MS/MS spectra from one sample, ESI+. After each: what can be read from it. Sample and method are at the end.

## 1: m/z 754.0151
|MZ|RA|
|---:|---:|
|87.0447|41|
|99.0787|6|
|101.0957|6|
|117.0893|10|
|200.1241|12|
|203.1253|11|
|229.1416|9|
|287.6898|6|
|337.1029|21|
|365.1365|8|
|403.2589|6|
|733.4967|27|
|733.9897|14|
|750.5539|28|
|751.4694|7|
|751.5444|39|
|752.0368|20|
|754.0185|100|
Low-mass fragments fit 101.0957 C6H13O+. Elutes at 8.7 min.

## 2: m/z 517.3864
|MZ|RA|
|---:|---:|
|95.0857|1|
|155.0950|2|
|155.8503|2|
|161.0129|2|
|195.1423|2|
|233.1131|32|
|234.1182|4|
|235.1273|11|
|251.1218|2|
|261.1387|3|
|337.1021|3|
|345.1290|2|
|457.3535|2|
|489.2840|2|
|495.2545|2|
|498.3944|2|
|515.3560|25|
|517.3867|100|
The ion is C30H54NaO5+. This scan alone may not settle the call. Elutes at 8.8 min.

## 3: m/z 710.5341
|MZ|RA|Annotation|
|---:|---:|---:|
|121.1008|4|C9H13+|
|149.1332|5|C11H17+|
|175.1476|5|C13H19+|
|197.1330|4|C15H17+|
|215.1781|4||
|225.1628|5|C17H21+|
|252.1570|4||
|321.2535|8||
|337.1051|5||
|339.2679|12|C24H35O+|
|365.1344|49||
|366.1391|17||
|412.2803|6||
|414.3003|100|C26H40NO3+|
|415.3020|34||
|432.3080|6||
|707.4988|7||
|710.5304|4|C44H72NO6+ (precursor)|
Ion C44H72NO6+, likely [M+H]+ of C44H71NO6; structure open. This scan alone may not settle the call. Elutes at 8.8 min.
Ranked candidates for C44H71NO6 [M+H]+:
- 0.25 CCC=CCC=CCC=CCCCCCCCC(=O)OC1CCC2(C)C(CCC3C2CC(O)C2(C)C(C(C)CCC(=O)NCC(=O)O)CCC32)C1
- 0.75 not listed

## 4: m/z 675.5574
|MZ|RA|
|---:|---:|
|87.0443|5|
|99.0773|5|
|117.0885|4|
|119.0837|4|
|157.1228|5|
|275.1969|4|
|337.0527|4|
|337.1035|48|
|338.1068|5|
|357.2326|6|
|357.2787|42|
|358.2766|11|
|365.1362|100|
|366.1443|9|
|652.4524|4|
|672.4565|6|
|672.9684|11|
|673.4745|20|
Ion formula probably C42H75O6+. This scan alone may not settle the call. Elutes at 8.8 min.

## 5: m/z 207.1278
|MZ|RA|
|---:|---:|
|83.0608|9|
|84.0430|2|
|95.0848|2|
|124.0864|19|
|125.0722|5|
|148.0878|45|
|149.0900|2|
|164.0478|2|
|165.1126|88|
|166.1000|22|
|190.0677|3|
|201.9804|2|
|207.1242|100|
Unassigned. Elutes at 8.8 min.

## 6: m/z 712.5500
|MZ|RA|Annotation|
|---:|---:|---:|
|199.1507|10||
|227.1443|9||
|264.2744|15||
|282.2764|9||
|309.2517|11||
|319.2451|18||
|337.2532|36|C24H33O+|
|355.2607|16||
|365.1399|10||
|412.2824|92|C23H40O6+•|
|413.2918|15|C26H39NO3+•|
|414.2974|100||
|415.3002|22||
|430.2911|26||
|694.5418|18|C44H72NO5+ (loss of H2O)|
|695.5470|12|C44H73NO5+•|
|710.5426|25||
|712.5492|14||
Ion formula probably C44H74NO6+. Elutes at 8.8 min.
Ranked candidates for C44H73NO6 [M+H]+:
- 0.21 CCCCCC=CCC=CCCCCCCCC(=O)OC1CCC2(C)C(CCC3C2CC(O)C2(C)C(C(C)CCC(=O)NCC(=O)O)CCC32)C1
- 0.79 not listed

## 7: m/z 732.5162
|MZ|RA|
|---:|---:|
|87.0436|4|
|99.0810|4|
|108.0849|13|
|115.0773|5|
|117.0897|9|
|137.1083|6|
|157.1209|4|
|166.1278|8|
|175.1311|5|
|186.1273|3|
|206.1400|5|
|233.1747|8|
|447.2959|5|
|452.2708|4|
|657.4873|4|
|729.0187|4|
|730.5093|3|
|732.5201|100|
Ion formula probably C44H71NNaO6+. This ion alone may not settle the call. Elutes at 8.8 min.

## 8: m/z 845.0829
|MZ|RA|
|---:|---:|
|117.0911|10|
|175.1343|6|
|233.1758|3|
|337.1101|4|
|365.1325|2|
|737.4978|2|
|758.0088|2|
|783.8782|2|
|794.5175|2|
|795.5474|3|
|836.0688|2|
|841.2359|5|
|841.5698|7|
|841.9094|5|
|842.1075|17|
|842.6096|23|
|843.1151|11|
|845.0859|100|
Low-mass fragments fit 117.0911 C6H13O2+. Elutes at 8.9 min.

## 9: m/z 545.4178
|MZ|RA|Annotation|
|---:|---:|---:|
|83.0445|2||
|106.8542|3||
|108.0865|4||
|117.0872|3||
|134.0602|3||
|186.1227|3||
|242.0877|3||
|259.1326|3|C16H19O3+|
|261.0898|4||
|261.1479|57|C16H21O3+|
|262.1510|14||
|284.8182|3||
|305.2965|3||
|337.1074|7||
|369.3452|4||
|377.1606|3||
|385.0659|3||
|545.4183|100|C34H57O5+ (precursor)|
Ion formula probably C34H57O5+. This scan alone may not settle the call. Elutes at 8.9 min.

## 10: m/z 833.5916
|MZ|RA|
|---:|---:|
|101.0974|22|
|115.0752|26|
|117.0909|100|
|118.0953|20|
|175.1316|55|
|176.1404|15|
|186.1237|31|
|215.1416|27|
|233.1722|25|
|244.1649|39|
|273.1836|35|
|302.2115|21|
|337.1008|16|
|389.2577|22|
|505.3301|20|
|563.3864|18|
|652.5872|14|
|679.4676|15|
Low-mass fragments fit 117.0909 C6H13O2+, 115.0752 C6H11O2+. Elutes at 8.9 min.

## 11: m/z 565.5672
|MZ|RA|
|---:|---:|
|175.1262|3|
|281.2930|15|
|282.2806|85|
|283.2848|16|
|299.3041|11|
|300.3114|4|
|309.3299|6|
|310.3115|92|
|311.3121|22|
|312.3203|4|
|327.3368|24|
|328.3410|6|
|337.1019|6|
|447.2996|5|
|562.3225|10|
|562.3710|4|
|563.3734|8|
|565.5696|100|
The ion is C36H73N2O2+. This scan alone may not settle the call. Elutes at 8.9 min.

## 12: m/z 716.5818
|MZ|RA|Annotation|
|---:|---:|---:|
|81.0700|11|C6H9+|
|87.0428|11||
|117.0928|7||
|131.0840|6||
|206.1438|11||
|233.1877|7||
|257.1930|6||
|283.2599|13||
|323.2744|21||
|324.2801|7||
|337.1100|8||
|339.2839|8||
|341.2844|27|C24H37O+|
|414.3009|8|C26H40NO3+|
|416.2754|9||
|416.3163|100|C26H42NO3+|
|416.3645|8||
|417.3208|19||
Ion formula probably C44H78NO6+. Elutes at 8.9 min.

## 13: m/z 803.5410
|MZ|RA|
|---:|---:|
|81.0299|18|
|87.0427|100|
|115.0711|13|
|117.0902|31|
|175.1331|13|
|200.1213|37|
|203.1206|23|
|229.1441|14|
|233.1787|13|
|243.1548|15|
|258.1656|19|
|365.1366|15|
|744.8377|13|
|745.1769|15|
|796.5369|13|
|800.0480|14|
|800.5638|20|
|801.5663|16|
Ion formula probably C48H76NaO8+. This scan alone may not settle the call. Elutes at 9.0 min.

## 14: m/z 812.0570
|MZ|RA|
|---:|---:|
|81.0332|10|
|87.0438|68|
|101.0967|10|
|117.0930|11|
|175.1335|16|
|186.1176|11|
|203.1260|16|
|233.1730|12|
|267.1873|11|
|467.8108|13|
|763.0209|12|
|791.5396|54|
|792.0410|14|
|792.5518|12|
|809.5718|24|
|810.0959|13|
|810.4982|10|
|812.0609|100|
Low-mass fragments fit 87.0438 C4H7O2+, 81.0332 C5H5O+. Elutes at 9.0 min.

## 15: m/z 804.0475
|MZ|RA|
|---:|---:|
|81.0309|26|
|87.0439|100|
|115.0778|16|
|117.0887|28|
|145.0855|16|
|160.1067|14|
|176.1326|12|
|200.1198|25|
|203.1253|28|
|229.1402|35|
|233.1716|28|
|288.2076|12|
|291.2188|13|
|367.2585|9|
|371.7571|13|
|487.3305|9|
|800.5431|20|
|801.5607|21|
Low-mass fragments fit 145.0855 C7H13O3+, 87.0439 C4H7O2+. Elutes at 9.0 min.

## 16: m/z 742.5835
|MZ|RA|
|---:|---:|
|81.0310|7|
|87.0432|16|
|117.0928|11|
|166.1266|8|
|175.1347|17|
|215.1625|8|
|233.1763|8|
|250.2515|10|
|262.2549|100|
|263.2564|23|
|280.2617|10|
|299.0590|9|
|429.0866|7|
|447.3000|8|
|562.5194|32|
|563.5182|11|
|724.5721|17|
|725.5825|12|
Ion formula probably C42H80NO9+. Elutes at 9.0 min.

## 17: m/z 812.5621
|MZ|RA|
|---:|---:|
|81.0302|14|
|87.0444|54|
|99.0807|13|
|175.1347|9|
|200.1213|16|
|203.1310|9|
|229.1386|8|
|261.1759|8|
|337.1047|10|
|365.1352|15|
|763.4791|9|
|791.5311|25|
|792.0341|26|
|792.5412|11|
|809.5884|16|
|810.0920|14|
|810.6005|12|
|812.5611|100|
Low-mass fragments fit 99.0807 C6H11O+, 87.0444 C4H7O2+. Elutes at 9.0 min.

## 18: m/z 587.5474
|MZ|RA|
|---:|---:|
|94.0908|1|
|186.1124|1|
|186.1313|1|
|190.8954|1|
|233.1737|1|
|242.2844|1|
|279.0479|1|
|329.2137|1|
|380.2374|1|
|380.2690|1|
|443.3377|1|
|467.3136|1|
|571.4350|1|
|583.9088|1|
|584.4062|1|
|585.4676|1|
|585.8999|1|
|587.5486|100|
Ion formula probably C36H72N2NaO2+. This ion alone may not settle the call. Elutes at 9.1 min.

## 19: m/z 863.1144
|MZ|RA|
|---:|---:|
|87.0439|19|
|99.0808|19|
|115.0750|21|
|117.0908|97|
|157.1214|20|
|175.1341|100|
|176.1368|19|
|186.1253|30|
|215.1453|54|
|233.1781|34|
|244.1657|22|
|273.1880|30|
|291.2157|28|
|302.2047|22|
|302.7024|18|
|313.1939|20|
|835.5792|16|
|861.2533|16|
Low-mass fragments fit 117.0908 C6H13O2+, 115.0750 C6H11O2+, 99.0808 C6H11O+, 87.0439 C4H7O2+. Elutes at 9.1 min.

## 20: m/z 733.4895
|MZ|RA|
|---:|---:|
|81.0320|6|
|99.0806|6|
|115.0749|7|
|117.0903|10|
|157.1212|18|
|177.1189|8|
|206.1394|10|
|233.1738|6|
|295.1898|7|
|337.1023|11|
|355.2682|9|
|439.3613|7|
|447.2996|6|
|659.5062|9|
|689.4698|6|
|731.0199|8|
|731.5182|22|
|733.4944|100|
Low-mass fragments fit 115.0749 C6H11O2+, 99.0806 C6H11O+. Elutes at 9.1 min.

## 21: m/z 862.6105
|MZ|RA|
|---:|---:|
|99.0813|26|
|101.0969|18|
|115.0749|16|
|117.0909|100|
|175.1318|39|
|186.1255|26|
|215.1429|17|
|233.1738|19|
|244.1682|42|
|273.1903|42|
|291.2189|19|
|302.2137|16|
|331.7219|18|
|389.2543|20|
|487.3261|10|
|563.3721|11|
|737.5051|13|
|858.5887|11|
Low-mass fragments fit 117.0909 C6H13O2+, 115.0749 C6H11O2+. Elutes at 9.1 min.

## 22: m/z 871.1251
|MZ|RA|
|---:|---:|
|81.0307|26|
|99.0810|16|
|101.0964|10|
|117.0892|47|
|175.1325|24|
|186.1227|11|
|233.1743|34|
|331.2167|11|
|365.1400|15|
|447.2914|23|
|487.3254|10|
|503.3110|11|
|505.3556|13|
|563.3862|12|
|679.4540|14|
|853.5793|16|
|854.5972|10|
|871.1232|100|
Low-mass fragments fit 101.0964 C6H13O+. Elutes at 9.1 min.

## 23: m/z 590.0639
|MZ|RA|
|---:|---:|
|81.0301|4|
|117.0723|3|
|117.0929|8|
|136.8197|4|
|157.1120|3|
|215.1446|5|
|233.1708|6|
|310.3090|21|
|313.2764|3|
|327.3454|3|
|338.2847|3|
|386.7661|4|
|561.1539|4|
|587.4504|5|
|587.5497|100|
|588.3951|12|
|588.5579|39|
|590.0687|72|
Likely inorganic or metal-containing ion. Elutes at 9.1 min.

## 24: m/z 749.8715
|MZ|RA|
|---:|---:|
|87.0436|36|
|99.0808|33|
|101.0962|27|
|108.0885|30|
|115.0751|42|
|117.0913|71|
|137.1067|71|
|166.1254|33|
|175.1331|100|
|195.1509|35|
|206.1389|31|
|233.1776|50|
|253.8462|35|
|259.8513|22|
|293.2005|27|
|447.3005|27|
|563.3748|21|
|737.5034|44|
Low-mass fragments fit 117.0913 C6H13O2+, 115.0751 C6H11O2+, 101.0962 C6H13O+, 99.0808 C6H11O+, 87.0436 C4H7O2+. Elutes at 9.1 min.

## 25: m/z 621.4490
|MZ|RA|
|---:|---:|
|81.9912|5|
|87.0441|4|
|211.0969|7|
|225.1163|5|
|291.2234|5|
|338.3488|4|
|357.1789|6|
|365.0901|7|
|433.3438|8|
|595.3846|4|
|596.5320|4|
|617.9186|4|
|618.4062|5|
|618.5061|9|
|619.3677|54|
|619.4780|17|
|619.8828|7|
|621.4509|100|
Ion formula probably C38H62NaO5+. This ion alone may not settle the call. Elutes at 9.2 min.

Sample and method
Sample origin: Homo sapiens
Mass spectrometer: maXis
Material: feces
Study: Danone fermentation study
Keywords: fecal, fermentation, fermented foods
MassIVE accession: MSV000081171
